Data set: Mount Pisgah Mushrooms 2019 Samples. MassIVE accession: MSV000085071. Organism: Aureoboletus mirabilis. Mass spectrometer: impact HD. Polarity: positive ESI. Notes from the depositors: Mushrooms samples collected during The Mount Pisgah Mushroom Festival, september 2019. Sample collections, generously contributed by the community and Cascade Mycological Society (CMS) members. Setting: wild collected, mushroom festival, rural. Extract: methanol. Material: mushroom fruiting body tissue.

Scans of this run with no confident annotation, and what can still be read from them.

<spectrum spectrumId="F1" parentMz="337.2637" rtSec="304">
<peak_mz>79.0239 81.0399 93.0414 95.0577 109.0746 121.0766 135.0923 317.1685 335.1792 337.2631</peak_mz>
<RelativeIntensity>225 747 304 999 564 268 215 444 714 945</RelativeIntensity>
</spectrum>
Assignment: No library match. Formula: undetermined.

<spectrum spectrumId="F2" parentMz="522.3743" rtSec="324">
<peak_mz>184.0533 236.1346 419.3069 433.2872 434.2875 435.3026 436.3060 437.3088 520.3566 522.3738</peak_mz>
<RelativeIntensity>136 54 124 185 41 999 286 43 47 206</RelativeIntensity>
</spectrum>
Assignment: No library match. Ranked ion formulas (unconfirmed): C29H52N3O3S+ (score 0.15, explains 73%).

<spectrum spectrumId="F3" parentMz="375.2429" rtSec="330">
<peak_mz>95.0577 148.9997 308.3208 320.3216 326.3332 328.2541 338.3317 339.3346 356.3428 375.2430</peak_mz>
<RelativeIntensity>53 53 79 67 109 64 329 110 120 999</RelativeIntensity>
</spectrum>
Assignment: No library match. Formula: undetermined.

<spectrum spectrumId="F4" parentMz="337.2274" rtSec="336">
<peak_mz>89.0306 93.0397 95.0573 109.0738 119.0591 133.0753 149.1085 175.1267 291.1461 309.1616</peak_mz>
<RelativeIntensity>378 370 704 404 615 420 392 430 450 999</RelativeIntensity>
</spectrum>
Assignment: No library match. Formula: undetermined. By mass alone: 133.0753 C8H9N2+.

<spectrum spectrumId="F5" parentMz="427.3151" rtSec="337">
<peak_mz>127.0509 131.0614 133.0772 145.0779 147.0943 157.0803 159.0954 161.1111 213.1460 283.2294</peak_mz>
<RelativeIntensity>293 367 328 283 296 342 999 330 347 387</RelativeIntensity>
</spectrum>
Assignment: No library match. Formula: undetermined.

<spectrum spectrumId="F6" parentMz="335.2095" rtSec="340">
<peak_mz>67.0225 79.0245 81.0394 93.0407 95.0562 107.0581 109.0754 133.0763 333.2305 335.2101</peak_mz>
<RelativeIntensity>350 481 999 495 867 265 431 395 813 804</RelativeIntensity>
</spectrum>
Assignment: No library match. Formula: undetermined. By mass alone: 133.0763 C8H9N2+, 109.0754 C6H9N2+.

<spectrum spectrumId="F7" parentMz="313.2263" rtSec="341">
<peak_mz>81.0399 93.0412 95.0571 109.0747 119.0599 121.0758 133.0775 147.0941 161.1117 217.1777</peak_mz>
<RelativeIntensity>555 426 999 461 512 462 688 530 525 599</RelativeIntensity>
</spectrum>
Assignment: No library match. Formula: undetermined. By mass alone: 121.0758 C7H9N2+, 119.0599 C7H7N2+.

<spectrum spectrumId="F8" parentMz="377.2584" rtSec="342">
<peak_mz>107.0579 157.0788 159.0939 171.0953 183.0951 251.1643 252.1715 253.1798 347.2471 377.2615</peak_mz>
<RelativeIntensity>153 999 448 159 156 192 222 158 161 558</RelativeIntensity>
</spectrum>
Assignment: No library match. Formula: undetermined. Losses from the precursor: CH2O to 347.2471.

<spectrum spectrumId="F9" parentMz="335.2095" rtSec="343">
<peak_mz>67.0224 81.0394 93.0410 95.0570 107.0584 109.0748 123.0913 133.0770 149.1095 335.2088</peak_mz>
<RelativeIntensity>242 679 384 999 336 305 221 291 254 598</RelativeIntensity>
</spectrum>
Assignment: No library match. Formula: undetermined. By mass alone: 123.0913 C7H11N2+.

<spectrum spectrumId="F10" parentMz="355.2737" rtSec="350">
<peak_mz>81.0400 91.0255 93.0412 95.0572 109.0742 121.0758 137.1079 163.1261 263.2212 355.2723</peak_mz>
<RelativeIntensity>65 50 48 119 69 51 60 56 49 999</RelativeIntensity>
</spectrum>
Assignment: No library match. Formula: undetermined. By mass alone: 137.1079 C8H13N2+, 121.0758 C7H9N2+.

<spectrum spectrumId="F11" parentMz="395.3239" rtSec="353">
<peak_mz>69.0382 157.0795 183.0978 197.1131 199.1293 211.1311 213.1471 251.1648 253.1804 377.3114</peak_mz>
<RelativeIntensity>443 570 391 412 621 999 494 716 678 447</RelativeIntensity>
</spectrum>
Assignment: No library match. Formula: undetermined. Losses from the precursor: H2O to 377.3114.

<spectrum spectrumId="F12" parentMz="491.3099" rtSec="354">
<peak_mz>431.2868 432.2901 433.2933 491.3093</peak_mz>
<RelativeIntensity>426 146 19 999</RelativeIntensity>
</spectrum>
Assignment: Tentative composition C25H44N2NaO6+. Estimated probability 0.57.
Fragment ions: 431.2868 C23H40N2NaO4+ (loss of C2H4O2); 491.3093 precursor

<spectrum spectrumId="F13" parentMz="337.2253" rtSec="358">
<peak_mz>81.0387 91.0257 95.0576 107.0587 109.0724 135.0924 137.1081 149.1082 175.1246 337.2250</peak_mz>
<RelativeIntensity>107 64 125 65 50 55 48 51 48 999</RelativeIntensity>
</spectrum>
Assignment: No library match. Formula: undetermined. By mass alone: 137.1081 C8H13N2+.

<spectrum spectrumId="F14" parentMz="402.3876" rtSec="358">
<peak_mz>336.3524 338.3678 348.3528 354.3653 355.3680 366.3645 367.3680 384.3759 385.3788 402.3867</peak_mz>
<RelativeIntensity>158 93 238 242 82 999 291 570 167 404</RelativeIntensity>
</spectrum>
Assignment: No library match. Formula: undetermined. Losses from the precursor: H2O to 384.3759, 2 H2O to 366.3645.

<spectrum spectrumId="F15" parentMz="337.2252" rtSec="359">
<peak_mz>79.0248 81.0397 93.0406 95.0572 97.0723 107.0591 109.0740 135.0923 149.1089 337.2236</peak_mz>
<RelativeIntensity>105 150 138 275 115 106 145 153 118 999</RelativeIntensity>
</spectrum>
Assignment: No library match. Formula: undetermined.

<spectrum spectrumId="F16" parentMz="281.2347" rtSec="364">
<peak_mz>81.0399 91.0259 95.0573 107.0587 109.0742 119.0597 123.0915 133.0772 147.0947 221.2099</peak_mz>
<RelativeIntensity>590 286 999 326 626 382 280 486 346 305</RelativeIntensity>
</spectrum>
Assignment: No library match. Formula: undetermined. By mass alone: 123.0915 C7H11N2+.

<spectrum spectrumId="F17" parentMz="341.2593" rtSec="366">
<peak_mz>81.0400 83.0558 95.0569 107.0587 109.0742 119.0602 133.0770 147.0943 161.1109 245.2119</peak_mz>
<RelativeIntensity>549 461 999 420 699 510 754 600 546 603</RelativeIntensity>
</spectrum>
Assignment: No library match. Formula: undetermined. By mass alone: 119.0602 C7H7N2+.

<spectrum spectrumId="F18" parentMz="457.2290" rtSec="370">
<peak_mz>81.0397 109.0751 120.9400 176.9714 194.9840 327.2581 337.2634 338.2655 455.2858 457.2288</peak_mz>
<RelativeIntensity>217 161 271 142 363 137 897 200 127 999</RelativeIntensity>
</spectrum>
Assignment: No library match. Formula: undetermined.

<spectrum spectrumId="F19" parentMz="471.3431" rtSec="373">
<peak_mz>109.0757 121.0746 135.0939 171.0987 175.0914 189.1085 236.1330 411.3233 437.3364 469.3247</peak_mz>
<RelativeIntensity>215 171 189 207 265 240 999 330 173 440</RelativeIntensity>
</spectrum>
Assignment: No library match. Formula: undetermined. By mass alone: 109.0757 C6H9N2+.

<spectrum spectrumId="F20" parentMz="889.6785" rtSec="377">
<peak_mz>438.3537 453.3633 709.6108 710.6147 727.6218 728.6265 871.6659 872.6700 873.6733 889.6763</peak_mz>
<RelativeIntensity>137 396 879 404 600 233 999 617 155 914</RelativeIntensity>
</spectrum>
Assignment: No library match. Formula: undetermined. Losses from the precursor: H2O to 871.6659, C6H10O5 to 727.6218, C6H12O6 to 709.6108.

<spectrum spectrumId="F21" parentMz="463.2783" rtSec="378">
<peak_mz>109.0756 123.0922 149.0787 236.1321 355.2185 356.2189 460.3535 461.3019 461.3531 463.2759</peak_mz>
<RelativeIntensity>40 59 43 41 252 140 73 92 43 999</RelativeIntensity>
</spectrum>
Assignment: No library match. Formula: undetermined. By mass alone: 123.0922 C7H11N2+, 109.0756 C6H9N2+.

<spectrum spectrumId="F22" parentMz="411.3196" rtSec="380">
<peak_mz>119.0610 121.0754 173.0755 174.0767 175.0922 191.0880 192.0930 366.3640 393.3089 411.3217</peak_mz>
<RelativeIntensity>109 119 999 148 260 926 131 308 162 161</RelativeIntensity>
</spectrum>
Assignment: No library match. Formula: undetermined. Losses from the precursor: H2O to 393.3089. By mass alone: 121.0754 C7H9N2+.

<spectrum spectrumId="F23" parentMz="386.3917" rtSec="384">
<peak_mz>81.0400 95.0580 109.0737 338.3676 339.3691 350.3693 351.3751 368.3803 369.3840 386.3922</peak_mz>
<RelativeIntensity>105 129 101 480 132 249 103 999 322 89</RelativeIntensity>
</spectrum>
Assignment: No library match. Formula: undetermined. Losses from the precursor: H2O to 368.3803, 2 H2O to 350.3693.

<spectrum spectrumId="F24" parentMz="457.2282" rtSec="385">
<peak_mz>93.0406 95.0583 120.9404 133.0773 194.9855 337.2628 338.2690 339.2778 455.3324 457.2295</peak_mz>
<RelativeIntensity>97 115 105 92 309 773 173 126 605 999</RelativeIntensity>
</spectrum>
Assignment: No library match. Formula: undetermined.

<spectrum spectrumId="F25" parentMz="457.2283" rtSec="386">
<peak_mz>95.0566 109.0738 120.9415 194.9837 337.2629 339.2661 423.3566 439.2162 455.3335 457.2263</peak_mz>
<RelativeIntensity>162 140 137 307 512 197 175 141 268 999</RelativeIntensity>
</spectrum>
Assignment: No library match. Formula: undetermined. Losses from the precursor: H2O to 439.2162.

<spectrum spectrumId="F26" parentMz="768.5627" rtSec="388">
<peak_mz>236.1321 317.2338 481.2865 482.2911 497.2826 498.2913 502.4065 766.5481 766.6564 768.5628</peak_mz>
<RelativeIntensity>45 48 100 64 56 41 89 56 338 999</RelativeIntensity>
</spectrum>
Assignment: Tentative composition C43H78NO10+. A better scan would help confirm this.

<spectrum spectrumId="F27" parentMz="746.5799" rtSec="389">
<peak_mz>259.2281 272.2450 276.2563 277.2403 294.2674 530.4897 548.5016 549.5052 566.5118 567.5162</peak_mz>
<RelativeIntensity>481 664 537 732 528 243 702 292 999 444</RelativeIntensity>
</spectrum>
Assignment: Tentatively the lipid HexCer 35:1;O4 (C41H79NO10, [M+H]+). Estimated probability 0.51.
Fragment ions: 259.2281 C15H31O3+; 277.2403 C18H31NO+•; 548.5016 C35H66NO3+ (loss of C6H14O7); 566.5118 C35H68NO4+ (loss of C6H12O6)

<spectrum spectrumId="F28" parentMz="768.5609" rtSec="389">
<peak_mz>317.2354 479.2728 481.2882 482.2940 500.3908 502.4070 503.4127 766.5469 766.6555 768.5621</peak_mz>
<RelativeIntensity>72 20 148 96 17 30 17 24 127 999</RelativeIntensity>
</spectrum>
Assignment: Tentative composition C43H78NO10+. A better scan would help confirm this. Estimated probability 0.72.
Fragment ions: 317.2354 C20H31NO2+•; 482.2940 C22H44NO10+; 768.5621 precursor

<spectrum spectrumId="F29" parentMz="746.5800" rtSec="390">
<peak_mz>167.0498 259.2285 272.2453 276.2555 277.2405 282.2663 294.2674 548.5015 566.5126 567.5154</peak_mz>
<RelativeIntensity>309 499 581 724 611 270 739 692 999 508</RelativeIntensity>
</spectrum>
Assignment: Tentatively the lipid HexCer 35:1;O4 (C41H79NO10, [M+H]+). Estimated probability 0.51.
Fragment ions: 167.0498 C12H7O+; 259.2285 C18H29N+•; 277.2405 C18H31NO+•; 548.5015 C35H66NO3+ (loss of C6H14O7); 566.5126 C35H68NO4+ (loss of C6H12O6); 567.5154 C39H67O2+ (loss of C2H13NO8)

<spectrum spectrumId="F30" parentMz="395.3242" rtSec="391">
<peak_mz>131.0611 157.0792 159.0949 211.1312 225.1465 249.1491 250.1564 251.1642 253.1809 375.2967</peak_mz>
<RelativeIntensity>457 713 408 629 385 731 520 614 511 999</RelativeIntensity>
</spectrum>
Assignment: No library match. Formula: undetermined.

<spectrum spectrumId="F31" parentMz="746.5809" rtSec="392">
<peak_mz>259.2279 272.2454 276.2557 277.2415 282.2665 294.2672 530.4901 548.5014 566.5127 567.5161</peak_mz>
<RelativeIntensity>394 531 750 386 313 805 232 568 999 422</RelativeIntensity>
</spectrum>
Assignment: Tentatively the lipid HexCer 35:1;O4 (C41H79NO10, [M+H]+). Estimated probability 0.51.
Fragment ions: 259.2279 C15H31O3+; 277.2415 C18H31NO+•; 548.5014 C35H66NO3+ (loss of C6H14O7); 566.5127 C35H68NO4+ (loss of C6H12O6)

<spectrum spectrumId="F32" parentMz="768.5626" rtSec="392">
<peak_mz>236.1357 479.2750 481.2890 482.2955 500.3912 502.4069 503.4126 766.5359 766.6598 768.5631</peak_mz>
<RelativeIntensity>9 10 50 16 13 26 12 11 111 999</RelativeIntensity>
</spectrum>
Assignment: Tentative composition C43H78NO10+. A better scan would help confirm this.

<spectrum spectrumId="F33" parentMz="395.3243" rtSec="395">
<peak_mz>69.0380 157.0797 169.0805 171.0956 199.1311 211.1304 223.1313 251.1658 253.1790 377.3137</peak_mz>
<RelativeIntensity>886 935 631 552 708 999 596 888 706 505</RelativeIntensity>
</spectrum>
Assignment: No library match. Formula: undetermined. Losses from the precursor: H2O to 377.3137.

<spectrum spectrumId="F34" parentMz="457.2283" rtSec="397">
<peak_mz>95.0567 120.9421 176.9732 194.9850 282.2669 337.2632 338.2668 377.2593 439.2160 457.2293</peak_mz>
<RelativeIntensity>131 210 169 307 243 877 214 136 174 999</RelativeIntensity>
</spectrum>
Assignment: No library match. Formula: undetermined. Losses from the precursor: H2O to 439.2160, HPO3 to 377.2593.
